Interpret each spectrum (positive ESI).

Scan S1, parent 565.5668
SHORT, up to 5%: m/z 90.977, 133.086, 158.964, 300.308, 328.340
MEDIUM, 5 to 30%: m/z 89.060, 226.952, 281.295 [C18H37N2+], 283.282, 299.305 [C18H39N2O+], 309.326 [C20H41N2+], 311.313, 327.337 [C20H43N2O+], 565.567 [C36H73N2O2+ precursor]
TALL, over 30%: m/z 282.278 [C18H36NO+], 310.309 [C20H40NO+]
[M+H]+ of C36H72N2O2; probably N-[2-(hexadecanoylamino)ethyl]octadecanamide, CCCCCCCCCCCCCCCCCC(=O)NCCNC(=O)CCCCCCCCCCCCCCC or a near isomer. Eluted at 11.1 min.
Structure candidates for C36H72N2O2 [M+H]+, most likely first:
- 73% N-[2-(hexadecanoylamino)ethyl]octadecanamide, CCCCCCCCCCCCCCCCCC(=O)NCCNC(=O)CCCCCCCCCCCCCCC
- 27% none of these

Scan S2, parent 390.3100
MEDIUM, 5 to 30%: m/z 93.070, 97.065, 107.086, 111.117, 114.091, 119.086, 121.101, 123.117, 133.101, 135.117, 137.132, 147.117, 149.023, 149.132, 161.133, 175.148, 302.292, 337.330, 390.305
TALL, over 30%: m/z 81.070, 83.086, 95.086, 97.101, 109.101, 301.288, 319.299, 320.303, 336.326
Small ions: 161.133 C12H17+, 149.132 C11H17+, 147.117 C11H15+, 137.132 C10H17+, 135.117 C10H15+, 133.101 C10H13+, 123.117 C9H15+, 121.101 C9H13+, 119.086 C9H11+, 111.117 C8H15+, 109.101 C8H13+, 107.086 C8H11+, 97.101 C7H13+, 95.086 C7H11+, 93.070 C7H9+, 83.086 C6H11+, 81.070 C6H9+. Eluted at 11.1 min.

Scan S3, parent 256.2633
SHORT, up to 5%: m/z 80.948, 83.086 [C6H11+], 89.060, 100.076 [C5H10NO+], 116.107 [C6H14NO+], 120.987, 129.987, 239.149
MEDIUM, 5 to 30%: m/z 88.076 [C4H10NO+], 102.091 [C5H12NO+]
TALL, over 30%: m/z 256.263 [C16H34NO+ precursor]
[M+H]+ of C16H33NO; probably Palmitamide, CCCCCCCCCCCCCCCC(N)=O or a near isomer. Eluted at 11.2 min.
Structure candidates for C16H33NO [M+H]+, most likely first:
- 75% Palmitamide, CCCCCCCCCCCCCCCC(N)=O
- 25% none of these

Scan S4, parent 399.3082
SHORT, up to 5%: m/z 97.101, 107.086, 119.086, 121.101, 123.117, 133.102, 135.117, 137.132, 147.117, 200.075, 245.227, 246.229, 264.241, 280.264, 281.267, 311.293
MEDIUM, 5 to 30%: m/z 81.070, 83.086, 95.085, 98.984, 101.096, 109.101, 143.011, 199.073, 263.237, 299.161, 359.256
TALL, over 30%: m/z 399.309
Small ions: 147.117 C11H15+, 137.132 C10H17+, 135.117 C10H15+, 133.102 C10H13+, 123.117 C9H15+, 121.101 C9H13+, 119.086 C9H11+, 109.101 C8H13+, 107.086 C8H11+, 97.101 C7H13+, 95.085 C7H11+, 83.086 C6H11+, 81.070 C6H9+. Eluted at 11.1 min.

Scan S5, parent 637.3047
SHORT, up to 5%: m/z 87.044, 91.054, 141.070, 151.016, 159.081, 175.016, 195.118, 227.048, 295.109, 310.310, 394.088, 413.055, 470.122
MEDIUM, 5 to 30%: m/z 83.049 [C5H7O+], 147.117 [C11H15+], 194.115, 239.047 [C11H12O4P+], 338.026, 393.086 [C15H23O8P2+], 469.117 [C21H27O8P2+], 526.183, 597.041, 637.305 [C33H51O8P2+ precursor]
TALL, over 30%: m/z 337.023 [C11H15O8P2+], 525.180 [C25H35O8P2+], 581.242 [C29H43O8P2+ loss of C4H8], 582.246
Ion formula probably C33H51O8P2+. Eluted at 11.0 min.

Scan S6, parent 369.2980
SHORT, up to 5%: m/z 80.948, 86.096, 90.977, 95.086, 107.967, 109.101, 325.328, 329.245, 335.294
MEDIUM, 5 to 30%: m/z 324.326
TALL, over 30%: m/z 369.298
Composition C20H42NaO4+; not identified further. Another ion of the same compound would help confirm this. Eluted at 11.3 min.

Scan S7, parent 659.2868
SHORT, up to 5%: m/z 83.085, 87.044 [C4H7O2+], 91.928, 134.090, 178.115, 283.266, 433.174, 447.345, 602.526, 619.035, 647.705
MEDIUM, 5 to 30%: m/z 85.101 [C6H13+], 90.063, 117.091 [C6H13O2+], 177.112
TALL, over 30%: m/z 89.060, 133.086, 659.288 [C33H50NaO8P2+ precursor]
[M+Na]+ of C33H50O8P2; best candidate, uncertain: CC(C)(C)c1ccc(OP2(=O)OCC3(CO2)COP(=O)(Oc2ccc(C(C)(C)C)cc2C(C)(C)C)OC3)c(C(C)(C)C)c1. Another ion of the same compound would help confirm this. Eluted at 11.0 min.

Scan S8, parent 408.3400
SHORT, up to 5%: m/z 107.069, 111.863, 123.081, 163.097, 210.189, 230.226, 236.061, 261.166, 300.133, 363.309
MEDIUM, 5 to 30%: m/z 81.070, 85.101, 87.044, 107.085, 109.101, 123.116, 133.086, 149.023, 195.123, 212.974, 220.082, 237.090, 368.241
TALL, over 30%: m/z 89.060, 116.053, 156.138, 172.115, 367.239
Small ions: 123.116 C9H15+, 109.101 C8H13+, 107.085 C8H11+, 89.060 C4H9O2+, 87.044 C4H7O2+, 85.101 C6H13+, 81.070 C6H9+. Eluted at 11.1 min.

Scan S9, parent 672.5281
SHORT, up to 5%: m/z 95.050, 123.106, 267.762
MEDIUM, 5 to 30%: m/z 85.101 [C6H13+], 90.063, 90.977, 117.091 [C6H13O2+], 129.988, 134.090, 158.965, 177.112 [C8H17O4+], 226.951, 265.963, 468.208, 469.205, 536.808, 632.897
TALL, over 30%: m/z 87.044 [C4H7O2+], 89.060 [C4H9O2+], 133.086 [C6H13O3+]
Ion C34H74NO11+, likely [M+NH4]+ of C34H70O11; structure open. A better scan would help confirm this. Eluted at 11.3 min.

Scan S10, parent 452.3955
SHORT, up to 5%: m/z 83.086, 87.044, 91.927, 100.075, 109.102, 134.090, 151.097, 155.070, 158.964, 162.998, 240.152, 386.675, 435.368, 447.350
MEDIUM, 5 to 30%: m/z 80.948, 85.101 [C6H13+], 90.977, 149.023, 177.112, 216.923, 385.179
TALL, over 30%: m/z 89.060, 133.086, 239.149 [C10H23O6+], 371.163
Tentatively CCCCCCCCCCCCCCOCCOCCOCCOCCOCCO or a related isomer (C24H50O6, [M+NH4]+). Eluted at 11.3 min.
Structure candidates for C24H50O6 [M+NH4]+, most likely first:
- 63% CCCCCCCCCCCCCCOCCOCCOCCOCCOCCO
- 37% none of these

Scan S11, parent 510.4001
SHORT, up to 5%: m/z 90.063, 97.101, 99.117, 117.055, 195.122, 205.107 [C9H17O5+], 311.169, 466.382
MEDIUM, 5 to 30%: m/z 85.101 [C6H13+], 87.044 [C4H7O2+], 134.089, 177.112 [C8H17O4+], 239.149 [C10H23O6+], 284.179, 447.347, 465.378 [C25H53O7+ loss of CH3NO], 510.402 [C26H56NO8+ precursor]
TALL, over 30%: m/z 89.060 [C4H9O2+], 133.086 [C6H13O3+], 283.175 [C12H27O7+]
Ion C26H56NO8+, likely [M+NH4]+ of C26H52O8; structure open. Eluted at 11.2 min.

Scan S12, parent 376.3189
MEDIUM, 5 to 30%: m/z 100.076 [C5H10NO+]
TALL, over 30%: m/z 156.138 [C9H18NO+], 376.319 [C22H43NNaO2+ precursor]
Composition C22H43NNaO2+; not identified further. Another ion of the same compound would help confirm this. Eluted at 11.2 min.

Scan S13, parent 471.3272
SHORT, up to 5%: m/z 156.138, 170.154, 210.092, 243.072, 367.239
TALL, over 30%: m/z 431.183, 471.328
Ion formula probably C24H48NaO7+. Another ion of the same compound would help confirm this. Eluted at 11.2 min.

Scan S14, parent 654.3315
SHORT, up to 5%: m/z 295.110, 394.090, 413.055, 470.121
MEDIUM, 5 to 30%: m/z 83.049 [C5H7O+], 147.117 [C11H15+], 239.047 [C11H12O4P+], 338.027, 393.086 [C15H23O8P2+], 469.117 [C21H27O8P2+], 526.184
TALL, over 30%: m/z 337.023 [C11H15O8P2+], 525.180 [C25H35O8P2+], 581.243 [C29H43O8P2+ loss of C4H11N], 582.246, 637.305 [C33H51O8P2+ loss of NH3], 638.309
[M+NH4]+ of C33H50O8P2; best candidate, uncertain: CC(C)(C)c1ccc(OP2(=O)OCC3(CO2)COP(=O)(Oc2ccc(C(C)(C)C)cc2C(C)(C)C)OC3)c(C(C)(C)C)c1. Eluted at 11.0 min.
Structure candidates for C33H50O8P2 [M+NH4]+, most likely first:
- 64% CC(C)(C)c1ccc(OP2(=O)OCC3(CO2)COP(=O)(Oc2ccc(C(C)(C)C)cc2C(C)(C)C)OC3)c(C(C)(C)C)c1
- 36% none of these

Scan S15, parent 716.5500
SHORT, up to 5%: m/z 90.977, 91.928, 158.964, 282.824, 327.353, 447.348, 491.989, 675.256, 716.557 [C36H78NO12+ precursor]
MEDIUM, 5 to 30%: m/z 85.101 [C6H13+], 87.044 [C4H7O2+], 117.091 [C6H13O2+], 177.112 [C8H17O4+]
TALL, over 30%: m/z 89.060 [C4H9O2+], 133.086 [C6H13O3+]
Tentatively CCCCCCCCCCCCCCOCCOCCOCCOCCOCCOCCOCCOCCOCCOCCOCCO or a related isomer (C36H74O12, [M+NH4]+). Likely class: Organooxygen compounds. Eluted at 11.3 min.
Structure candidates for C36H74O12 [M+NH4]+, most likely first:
- 67% CCCCCCCCCCCCCCOCCOCCOCCOCCOCCOCCOCCOCCOCCOCCOCCO
- 33% none of these

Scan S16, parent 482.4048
SHORT, up to 5%: m/z 87.044, 90.063, 99.117, 107.070, 117.091, 134.089, 178.116, 183.210, 195.123, 221.139, 239.149, 271.262, 447.347, 466.383
MEDIUM, 5 to 30%: m/z 85.101 [C6H13+], 177.112, 284.178, 465.379 [C25H53O7+ loss of NH3]
TALL, over 30%: m/z 89.060, 133.086, 283.175 [C12H27O7+]
Ion C25H56NO7+, likely [M+NH4]+ of C25H52O7; structure open. Likely class: Organooxygen compounds. Eluted at 11.0 min.
Structure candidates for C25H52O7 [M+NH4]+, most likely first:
- 27% CCCCCCCCCCCCCOCCOCCOCCOCCOCCOCCO
- 8% CCCCCCCCCCCC(C)OCCOCCOCCOCCOCCOCCO (in silico)
- 65% none of these

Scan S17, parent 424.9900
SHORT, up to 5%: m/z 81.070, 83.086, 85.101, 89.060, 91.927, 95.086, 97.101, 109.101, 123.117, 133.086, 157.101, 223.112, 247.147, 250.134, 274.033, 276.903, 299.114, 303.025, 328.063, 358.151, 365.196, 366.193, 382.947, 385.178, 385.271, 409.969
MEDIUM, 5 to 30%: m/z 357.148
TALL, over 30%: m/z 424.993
Small ions: 157.101 C12H13+, 133.086 C6H13O3+, 123.117 C9H15+, 109.101 C8H13+, 97.101 C7H13+, 95.086 C7H11+, 89.060 C4H9O2+, 85.101 C6H13+, 83.086 C6H11+, 81.070 C6H9+. Eluted at 11.1 min.

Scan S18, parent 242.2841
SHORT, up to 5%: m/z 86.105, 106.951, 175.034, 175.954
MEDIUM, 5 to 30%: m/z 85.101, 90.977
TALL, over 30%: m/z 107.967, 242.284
Composition C16H36N+; not identified further. Eluted at 11.3 min.

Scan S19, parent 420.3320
SHORT, up to 5%: m/z 80.948, 89.060, 158.964, 216.923, 221.055, 226.951
MEDIUM, 5 to 30%: m/z 90.977, 139.037, 146.982, 172.141, 304.261, 321.143
TALL, over 30%: m/z 171.138 [C10H19O2+]
Tentatively Triethylene glycol bis(2-ethylhexanoate), CCCCC(CC)C(=O)OCCOCCOCCOC(=O)C(CC)CCCC or a related isomer (C22H42O6, [M+NH4]+). Eluted at 11.1 min.
Structure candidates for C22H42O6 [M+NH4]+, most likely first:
- 36% Triethylene glycol bis(2-ethylhexanoate), CCCCC(CC)C(=O)OCCOCCOCCOC(=O)C(CC)CCCC
- 4% 2-[2-(2-octanoyloxyethoxy)ethoxy]ethyl octanoate, CCCCCCCC(=O)OCCOCCOCCOC(=O)CCCCCCC
- 3% CCCC(CCC)C(=O)OCCOCCOCCOC(=O)C(CCC)CCC (in silico)
- 57% none of these

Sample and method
MS platform: Q Exactive
This injection: run type: blank; method: positive mode
Project: Marine DOM Hawaii K-Bay Survey
